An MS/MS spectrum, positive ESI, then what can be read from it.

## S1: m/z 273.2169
84.081[452] C5H10N+, 85.029[44] C4H5O2+, 114.091[57] C6H12NO+, 126.091[45] C7H12NO+, 130.065[106] C9H8N+,
130.086[153] C6H12NO2+, 168.175[250] C11H22N+, 170.118[144] C9H16NO2+, 179.070[48], 202.089[79],
213.196[149] C12H25N2O+ (loss of C2H4O2), 231.207[110] C12H27N2O2+ (loss of C2H2O), 257.084[86], 273.217[999] C14H29N2O3+ precursor
Assignment: [M+H]+ of C14H28N2O3; probably 2-acetamido-6-(hexylamino)hexanoic acid, CCCCCCNCCCCC(NC(C)=O)C(=O)O or a near isomer. Class: Carboxylic acids and derivatives. It comes off at 2.6 min.
Structure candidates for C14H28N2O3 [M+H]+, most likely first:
- 2-acetamido-6-(hexylamino)hexanoic acid, CCCCCCNCCCCC(NC(C)=O)C(=O)O 0.24
- not listed 0.76

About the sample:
Organism or sample type: Mus musculus
Instrument: Q Exactive
Study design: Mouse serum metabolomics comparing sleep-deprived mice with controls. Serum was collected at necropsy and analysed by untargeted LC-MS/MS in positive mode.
This injection: treatment: sleep deprivation; material: serum; method: C18 reverse phase, positive mode, Q Exactive; extract: methanol-water (4:1); strain: C57BL/6N
Dataset: ONR Primary - plasma
Accession: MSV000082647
